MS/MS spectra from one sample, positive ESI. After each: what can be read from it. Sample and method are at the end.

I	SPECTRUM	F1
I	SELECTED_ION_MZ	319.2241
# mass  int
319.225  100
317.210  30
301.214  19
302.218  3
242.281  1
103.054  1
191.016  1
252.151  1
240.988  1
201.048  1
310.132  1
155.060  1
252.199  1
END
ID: Ion formula probably C18H32NaO3+. Retention 6.2 min.

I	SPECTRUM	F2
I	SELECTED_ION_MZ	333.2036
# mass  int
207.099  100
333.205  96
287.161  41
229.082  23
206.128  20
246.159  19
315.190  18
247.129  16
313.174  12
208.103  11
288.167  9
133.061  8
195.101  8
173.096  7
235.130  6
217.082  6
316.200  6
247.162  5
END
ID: Likely formula C18H30O4 ([M+Na]+, ion C18H30NaO4+). Retention 5.9 min.
Annotated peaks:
- 333.205 = precursor
- 315.190 = C18H28NaO3+
- 287.161 = C16H24NaO3+
- 247.129 = C13H20NaO3+
- 217.082 = C11H14NaO3+
- 173.096 = C12H13O+
- 133.061 = C7H10NaO+

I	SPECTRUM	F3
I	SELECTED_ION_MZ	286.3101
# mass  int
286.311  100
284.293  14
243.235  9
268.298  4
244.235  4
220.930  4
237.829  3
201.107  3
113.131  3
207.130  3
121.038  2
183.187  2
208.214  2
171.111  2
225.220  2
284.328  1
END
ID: Ion formula probably C18H40NO+. Retention 8.6 min.

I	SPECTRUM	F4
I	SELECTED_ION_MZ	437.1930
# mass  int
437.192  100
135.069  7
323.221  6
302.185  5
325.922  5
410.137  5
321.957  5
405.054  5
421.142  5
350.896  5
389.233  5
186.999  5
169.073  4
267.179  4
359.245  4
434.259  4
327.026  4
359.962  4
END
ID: Ion formula probably C24H30NaO6+. This ion alone may not settle the call. Retention 4.4 min.

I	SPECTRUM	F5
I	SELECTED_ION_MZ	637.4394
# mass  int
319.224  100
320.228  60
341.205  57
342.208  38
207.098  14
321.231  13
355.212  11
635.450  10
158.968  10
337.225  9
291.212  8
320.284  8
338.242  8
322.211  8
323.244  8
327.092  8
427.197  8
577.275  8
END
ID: Ion formula probably C33H66O9P+. This scan alone may not settle the call. Retention 7.1 min.
Annotated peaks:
- 323.244 = C16H35O6+
- 319.224 = C20H31O3+
- 291.212 = C22H27+
- 158.968 = CH4O7P+

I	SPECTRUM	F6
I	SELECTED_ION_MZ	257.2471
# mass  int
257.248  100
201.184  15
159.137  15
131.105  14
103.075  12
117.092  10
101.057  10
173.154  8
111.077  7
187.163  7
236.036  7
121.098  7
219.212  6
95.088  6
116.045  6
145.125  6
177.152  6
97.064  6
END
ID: Composition C16H33O2+; not identified further. Retention 9.1 min.

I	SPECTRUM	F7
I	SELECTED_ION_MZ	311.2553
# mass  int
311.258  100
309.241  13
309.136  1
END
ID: Ion formula probably C14H35N2O5+. This ion alone may not settle the call. Retention 7.3 min.

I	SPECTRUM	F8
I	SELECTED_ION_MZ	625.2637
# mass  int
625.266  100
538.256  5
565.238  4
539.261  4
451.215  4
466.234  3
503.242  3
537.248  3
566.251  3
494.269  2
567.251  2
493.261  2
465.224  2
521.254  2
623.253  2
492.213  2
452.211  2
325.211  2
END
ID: Ion formula probably C32H42NaO11+. Retention 8.6 min.
Annotated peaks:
- 625.266 = precursor
- 567.251 = C30H40NaO9+
- 565.238 = C30H38NaO9+
- 539.261 = C29H40NaO8+
- 325.211 = C20H30NaO2+

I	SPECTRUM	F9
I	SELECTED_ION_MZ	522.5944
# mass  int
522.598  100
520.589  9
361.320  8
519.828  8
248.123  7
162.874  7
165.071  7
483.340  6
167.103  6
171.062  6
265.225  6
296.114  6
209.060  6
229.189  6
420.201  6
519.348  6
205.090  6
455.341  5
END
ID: Ion formula probably C36H76N+. This scan alone may not settle the call. Retention 9.7 min.

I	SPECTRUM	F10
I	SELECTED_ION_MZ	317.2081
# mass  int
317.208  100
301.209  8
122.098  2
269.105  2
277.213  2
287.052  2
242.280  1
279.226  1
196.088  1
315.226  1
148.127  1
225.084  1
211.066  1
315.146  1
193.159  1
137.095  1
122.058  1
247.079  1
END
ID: Composition C18H30NaO3+; not identified further. This ion alone may not settle the call. Retention 6.4 min.

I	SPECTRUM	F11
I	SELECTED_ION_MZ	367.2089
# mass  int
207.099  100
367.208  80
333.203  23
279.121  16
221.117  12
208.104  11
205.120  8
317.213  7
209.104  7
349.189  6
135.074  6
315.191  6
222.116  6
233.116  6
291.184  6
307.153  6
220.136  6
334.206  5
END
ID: Tentatively the lipid FA 18:2;O4 (C18H32O6, [M+Na]+). This scan alone may not settle the call. Retention 4.5 min.
Annotated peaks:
- 367.208 = precursor
- 307.153 = C15H24NaO5+
- 279.121 = C13H20NaO5+
- 233.116 = C12H18NaO3+
- 221.117 = C11H18NaO3+
- 207.099 = C10H16NaO3+
- 205.120 = C11H18NaO2+

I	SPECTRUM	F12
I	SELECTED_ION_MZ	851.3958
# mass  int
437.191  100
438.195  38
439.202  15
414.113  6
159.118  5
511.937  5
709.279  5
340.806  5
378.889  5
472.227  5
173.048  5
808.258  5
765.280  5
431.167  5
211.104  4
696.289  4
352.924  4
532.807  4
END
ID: Ion formula probably C48H60NaO12+. Retention 4.5 min.
Annotated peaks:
- 765.280 = C42H46NaO12+
- 159.118 = C12H15+

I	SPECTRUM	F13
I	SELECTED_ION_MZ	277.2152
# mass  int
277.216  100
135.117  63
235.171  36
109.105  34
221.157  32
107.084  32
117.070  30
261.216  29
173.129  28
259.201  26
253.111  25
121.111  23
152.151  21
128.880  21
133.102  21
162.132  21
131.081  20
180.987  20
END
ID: Ion formula probably C18H29O2+. Retention 5.6 min.

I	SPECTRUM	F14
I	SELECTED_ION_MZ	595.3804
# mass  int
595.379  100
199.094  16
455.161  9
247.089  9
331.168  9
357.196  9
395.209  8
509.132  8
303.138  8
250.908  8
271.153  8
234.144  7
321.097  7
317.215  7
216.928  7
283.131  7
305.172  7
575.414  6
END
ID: Ion formula probably C31H56NaO9+. Retention 6.8 min.

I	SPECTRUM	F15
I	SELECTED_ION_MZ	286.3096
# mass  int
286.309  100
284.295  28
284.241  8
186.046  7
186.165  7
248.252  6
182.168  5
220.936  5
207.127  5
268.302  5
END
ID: Composition C18H40NO+; not identified further. This scan alone may not settle the call. Retention 9.4 min.

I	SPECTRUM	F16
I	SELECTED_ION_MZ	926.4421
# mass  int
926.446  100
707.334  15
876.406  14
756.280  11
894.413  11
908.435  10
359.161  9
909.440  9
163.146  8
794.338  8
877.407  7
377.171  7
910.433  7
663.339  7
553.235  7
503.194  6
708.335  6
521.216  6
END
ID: Likely Hoiamide A, CCCC(C)C(O)C(C)C1OC(=O)C(C(C)O)NC(=O)C(C(C)C)OC(=O)C(C)C(O)C(C(C)CC)NC(=O)C2(C)CSC(=N2)C2(C)CSC(=N2)c2csc(n2)CC(OC)C1C (C44H71N5O10S3, [M+H]+). Retention 8.5 min.
Annotated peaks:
- 926.446 = precursor
- 908.435 = C44H70N5O9S3+
- 894.413 = C43H68N5O9S3+
- 876.406 = C43H66N5O8S3+
- 756.280 = C33H50N5O9S3+
- 163.146 = C12H19+
Structure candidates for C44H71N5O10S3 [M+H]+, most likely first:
- 76% Hoiamide A, CCCC(C)C(O)C(C)C1OC(=O)C(C(C)O)NC(=O)C(C(C)C)OC(=O)C(C)C(O)C(C(C)CC)NC(=O)C2(C)CSC(=N2)C2(C)CSC(=N2)c2csc(n2)CC(OC)C1C
- 24% none of these

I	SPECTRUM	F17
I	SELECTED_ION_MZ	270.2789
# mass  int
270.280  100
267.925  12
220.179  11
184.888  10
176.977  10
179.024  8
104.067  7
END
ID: Ion formula probably C17H36NO+. This scan alone may not settle the call. Retention 10.0 min.

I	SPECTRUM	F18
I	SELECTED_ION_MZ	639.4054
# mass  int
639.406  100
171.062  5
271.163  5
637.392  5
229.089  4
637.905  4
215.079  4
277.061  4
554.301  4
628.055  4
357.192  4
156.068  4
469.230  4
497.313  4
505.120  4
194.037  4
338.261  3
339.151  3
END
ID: Ion formula probably C33H60NaO10+. This ion alone may not settle the call. Retention 6.8 min.

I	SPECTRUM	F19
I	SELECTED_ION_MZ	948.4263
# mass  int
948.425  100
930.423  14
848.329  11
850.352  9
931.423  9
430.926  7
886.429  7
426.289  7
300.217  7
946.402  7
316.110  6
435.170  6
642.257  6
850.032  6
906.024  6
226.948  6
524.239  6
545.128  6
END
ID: Likely Hoiamide A, CCCC(C)C(O)C(C)C1OC(=O)C(C(C)O)NC(=O)C(C(C)C)OC(=O)C(C)C(O)C(C(C)CC)NC(=O)C2(C)CSC(=N2)C2(C)CSC(=N2)c2csc(n2)CC(OC)C1C (C44H71N5O10S3, [M+Na]+). This ion alone may not settle the call. Retention 8.5 min.
Annotated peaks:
- 948.425 = precursor
- 930.423 = C44H69N5NaO9S3+

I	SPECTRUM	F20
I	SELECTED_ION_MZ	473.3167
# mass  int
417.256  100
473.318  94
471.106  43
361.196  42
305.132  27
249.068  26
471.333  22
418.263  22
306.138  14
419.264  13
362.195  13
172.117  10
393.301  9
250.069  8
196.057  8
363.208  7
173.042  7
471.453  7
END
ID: Likely formula C29H45O3P ([M+H]+, ion C29H46O3P+). This scan alone may not settle the call. Retention 10.3 min.
Annotated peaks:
- 473.318 = precursor
- 417.256 = C25H38O3P+
- 363.208 = C21H32O3P+
- 361.196 = C21H30O3P+
- 305.132 = C17H22O3P+
Structure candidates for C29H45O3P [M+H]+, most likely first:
- 18% CC(C)(C)c1ccc(OP(C)(=O)Oc2ccc(C(C)(C)C)cc2C(C)(C)C)c(C(C)(C)C)c1
- 10% bis(2,4-ditert-butylphenyl) methyl phosphite, COP(Oc1ccc(C(C)(C)C)cc1C(C)(C)C)Oc1ccc(C(C)(C)C)cc1C(C)(C)C
- 8% Cc1cc(C(C)(C)C)c(OP(O)Oc2ccc(C(C)(C)C)cc2C(C)(C)C)c(C(C)(C)C)c1
- 64% none of these

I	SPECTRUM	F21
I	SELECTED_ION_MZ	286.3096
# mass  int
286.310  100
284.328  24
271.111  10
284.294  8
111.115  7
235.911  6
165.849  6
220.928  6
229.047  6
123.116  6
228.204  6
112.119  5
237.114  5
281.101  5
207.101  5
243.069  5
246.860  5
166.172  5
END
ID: Ion formula probably C18H40NO+. This scan alone may not settle the call. Retention 6.9 min.

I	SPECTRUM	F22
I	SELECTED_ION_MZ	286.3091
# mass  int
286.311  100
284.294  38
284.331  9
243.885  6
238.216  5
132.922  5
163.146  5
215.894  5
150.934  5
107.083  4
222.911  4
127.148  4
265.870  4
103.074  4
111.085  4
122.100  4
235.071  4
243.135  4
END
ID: Composition C18H40NO+; not identified further. This scan alone may not settle the call. Retention 10.3 min.

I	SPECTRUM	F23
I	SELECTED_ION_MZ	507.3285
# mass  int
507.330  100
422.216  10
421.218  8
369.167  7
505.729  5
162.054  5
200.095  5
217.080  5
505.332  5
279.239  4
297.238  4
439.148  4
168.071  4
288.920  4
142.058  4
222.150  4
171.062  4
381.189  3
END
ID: Ion formula probably C27H48NaO7+. This ion alone may not settle the call. Retention 6.9 min.

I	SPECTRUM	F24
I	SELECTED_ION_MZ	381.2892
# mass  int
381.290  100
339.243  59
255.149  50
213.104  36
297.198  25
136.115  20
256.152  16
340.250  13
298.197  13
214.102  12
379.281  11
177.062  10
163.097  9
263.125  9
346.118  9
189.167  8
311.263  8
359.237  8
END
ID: Ion formula probably C25H37N2O+. Retention 7.2 min.
Annotated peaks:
- 381.290 = precursor
- 339.243 = C22H31N2O+
- 297.198 = C19H25N2O+
- 255.149 = C16H19N2O+
- 213.104 = C13H13N2O+

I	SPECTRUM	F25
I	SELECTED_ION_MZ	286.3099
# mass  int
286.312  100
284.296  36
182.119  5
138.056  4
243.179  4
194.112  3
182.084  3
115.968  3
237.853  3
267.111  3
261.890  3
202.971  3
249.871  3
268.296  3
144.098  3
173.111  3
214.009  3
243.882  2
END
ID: Ion formula probably C18H40NO+. Retention 9.8 min.

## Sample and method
Sample origin: Cyanobacteria
Acquired on: maXis
Preparation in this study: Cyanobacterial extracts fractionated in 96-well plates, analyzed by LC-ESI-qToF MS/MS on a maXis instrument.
Method: LC-ESI-qToF MS/MS, maXis
Study: Cyanobacteria
